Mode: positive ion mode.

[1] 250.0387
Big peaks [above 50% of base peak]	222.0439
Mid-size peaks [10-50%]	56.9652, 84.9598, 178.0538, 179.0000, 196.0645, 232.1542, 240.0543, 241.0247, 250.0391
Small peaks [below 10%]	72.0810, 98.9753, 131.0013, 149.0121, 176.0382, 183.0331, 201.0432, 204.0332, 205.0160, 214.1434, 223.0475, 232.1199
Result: Likely calcium adduct ion: CaC10H12NO4+. (p = 0.63). RT 0.5 min.

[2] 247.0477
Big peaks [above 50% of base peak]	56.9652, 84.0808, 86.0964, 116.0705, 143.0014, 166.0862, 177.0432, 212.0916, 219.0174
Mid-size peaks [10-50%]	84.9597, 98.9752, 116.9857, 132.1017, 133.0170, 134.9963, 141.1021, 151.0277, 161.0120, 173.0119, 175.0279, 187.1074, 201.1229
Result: Losses from the precursor: C2H4 to 219.0174. By mass alone: 116.0705 C5H10NO2+, 84.0808 C5H10N+. RT 0.5 min.

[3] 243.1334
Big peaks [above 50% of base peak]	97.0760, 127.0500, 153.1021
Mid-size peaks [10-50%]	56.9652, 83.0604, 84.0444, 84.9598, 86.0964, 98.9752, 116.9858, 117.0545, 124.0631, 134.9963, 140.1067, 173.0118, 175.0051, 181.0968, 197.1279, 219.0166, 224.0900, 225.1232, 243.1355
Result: C11H19N2O4+; most likely C11H18N2O4 as [M+H]+. No structure assigned. (p = 0.80). RT 0.5 min.
Fragment ions: 243.1355 precursor; 225.1232 C11H17N2O3+ (H2O lost); 197.1279 C10H17N2O2+ (CH2O2 lost); 181.0968 C9H13N2O2+ (C2H6O2 lost); 153.1021 C8H13N2O+ (C3H6O3 lost); 140.1067 C8H14NO+ (C3H5NO3 lost); 127.0500 C5H7N2O2+ (C6H12O2 lost); 124.0631 C6H8N2O+•; 117.0545 C5H9O3+ (C6H10N2O lost); 97.0760 C5H9N2+ (C6H10O4 lost); 86.0964 C5H12N+ (C6H7NO4 lost); 84.0444 C4H6NO+ (C7H13NO3 lost); 83.0604 C4H7N2+ (C7H12O4 lost)

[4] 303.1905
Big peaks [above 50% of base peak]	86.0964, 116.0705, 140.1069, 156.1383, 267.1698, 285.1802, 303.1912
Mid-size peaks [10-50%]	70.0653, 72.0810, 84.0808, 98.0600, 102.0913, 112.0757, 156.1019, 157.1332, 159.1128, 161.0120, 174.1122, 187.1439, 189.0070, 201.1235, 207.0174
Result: Best ion formula, uncertain: C14H27N2O5+. This scan alone may not settle the call. (p = 0.78). RT 0.5 min.
Fragment ions: 303.1912 precursor; 285.1802 C14H25N2O4+ (H2O lost); 267.1698 C14H23N2O3+ (2 H2O lost); 201.1235 C9H17N2O3+ (C5H10O2 lost); 187.1439 C9H19N2O2+ (C5H8O3 lost); 174.1122 C8H16NO3+ (C6H11NO2 lost); 159.1128 C7H15N2O2+ (C7H12O3 lost); 157.1332 C8H17N2O+ (C6H10O4 lost); 156.1383 C9H18NO+ (C5H9NO4 lost); 156.1019 C8H14NO2+ (C6H13NO3 lost); 140.1069 C8H14NO+ (C6H13NO4 lost); 116.0705 C5H10NO2+ (C9H17NO3 lost); 112.0757 C6H10NO+ (C8H17NO4 lost); 102.0913 C5H12NO+; 98.0600 C5H8NO+; 86.0964 C5H12N+; 84.0808 C5H10N+; 72.0810 C4H10N+; 70.0653 C4H8N+

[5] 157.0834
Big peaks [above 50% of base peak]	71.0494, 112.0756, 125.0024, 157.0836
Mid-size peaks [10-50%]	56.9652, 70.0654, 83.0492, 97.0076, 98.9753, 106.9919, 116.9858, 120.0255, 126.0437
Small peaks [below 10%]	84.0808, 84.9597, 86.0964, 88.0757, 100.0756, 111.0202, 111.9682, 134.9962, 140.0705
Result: By mass alone: 112.0756 C6H10NO+, 100.0756 C5H10NO+, 88.0757 C4H10NO+, 84.0808 C5H10N+, 83.0492 C5H7O+. RT 0.5 min.

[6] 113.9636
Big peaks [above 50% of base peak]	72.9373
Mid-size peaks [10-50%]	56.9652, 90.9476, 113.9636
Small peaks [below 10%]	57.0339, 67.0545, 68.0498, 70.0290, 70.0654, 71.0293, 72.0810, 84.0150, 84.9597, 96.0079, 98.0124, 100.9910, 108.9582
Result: Likely iron adduct ion: FeC2H4NO+. (p = 0.97). RT 0.6 min.

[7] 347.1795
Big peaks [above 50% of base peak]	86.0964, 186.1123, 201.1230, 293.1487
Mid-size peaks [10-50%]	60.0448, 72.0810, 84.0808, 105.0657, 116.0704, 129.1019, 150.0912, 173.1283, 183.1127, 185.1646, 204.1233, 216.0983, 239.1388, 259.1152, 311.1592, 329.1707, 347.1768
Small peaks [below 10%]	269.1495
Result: C15H27N2O7+; most likely C15H26N2O7 as [M+H]+. No structure assigned. (p = 0.72). RT 0.6 min.
Fragment ions: 329.1707 C15H25N2O6+ (H2O lost); 311.1592 C15H23N2O5+ (2 H2O lost); 293.1487 C15H21N2O4+ (3 H2O lost); 269.1495 C13H21N2O4+ (C2H6O3 lost); 239.1388 C12H19N2O3+ (C3H8O4 lost); 204.1233 C9H18NO4+ (C6H9NO3 lost); 201.1230 C9H17N2O3+ (C6H10O4 lost); 186.1123 C9H16NO3+ (C6H11NO4 lost); 185.1646 C10H21N2O+ (C5H6O6 lost); 183.1127 C9H15N2O2+ (C6H12O5 lost); 173.1283 C8H17N2O2+ (C7H10O5 lost); 150.0912 C9H12NO+ (C6H15NO6 lost); 129.1019 C6H13N2O+; 116.0704 C5H10NO2+; 105.0657 C3H9N2O2+; 86.0964 C5H12N+; 84.0808 C5H10N+; 72.0810 C4H10N+; 60.0448 C2H6NO+

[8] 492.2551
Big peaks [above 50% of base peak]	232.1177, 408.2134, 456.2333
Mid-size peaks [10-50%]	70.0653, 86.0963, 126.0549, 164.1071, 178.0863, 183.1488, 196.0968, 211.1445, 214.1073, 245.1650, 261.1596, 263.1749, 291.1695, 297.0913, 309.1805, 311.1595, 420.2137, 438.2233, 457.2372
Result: C21H38N3O10+; most likely C21H37N3O10 as [M+H]+. No structure assigned. This scan alone may not settle the call. (p = 0.73). RT 0.6 min.
Structure candidates for C21H37N3O10 [M+H]+, most likely first: 0.07 CC(C)CC(NCC(=O)C(O)C(O)C(O)CO)C(=O)NC(C(=O)N1CCCC1C(=O)O)C(C)O (in silico); 0.03 CCC(C)C(NCC(=O)C(O)C(O)C(O)CO)C(=O)NC(C(=O)N1CCCC1C(=O)O)C(C)O (in silico); 0.90 other
Fragment ions: 456.2333 C21H34N3O8+ (2 H2O lost); 438.2233 C21H32N3O7+ (3 H2O lost); 420.2137 C21H30N3O6+ (H8O4 lost); 408.2134 C20H30N3O6+ (CH8O4 lost); 311.1595 C15H23N2O5+ (C6H15NO5 lost); 309.1805 C16H25N2O4+ (C5H13NO6 lost); 263.1749 C15H23N2O2+; 261.1596 C15H21N2O2+; 245.1650 C15H21N2O+; 232.1177 C10H18NO5+; 214.1073 C10H16NO4+; 211.1445 C11H19N2O2+; 196.0968 C10H14NO3+; 183.1488 C10H19N2O+; 178.0863 C10H12NO2+; 164.1071 C10H14NO+; 126.0549 C6H8NO2+; 86.0963 C5H12N+; 70.0653 C4H8N+

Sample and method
Organism: Homo sapiens
Acquired on: Q Exactive
Study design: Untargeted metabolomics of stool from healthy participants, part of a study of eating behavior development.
Material: stool
Extract: ethanol-water (9:1)
Method: C18 RP-UHPLC, Q Exactive, positive mode
Clinical group: healthy
Dataset: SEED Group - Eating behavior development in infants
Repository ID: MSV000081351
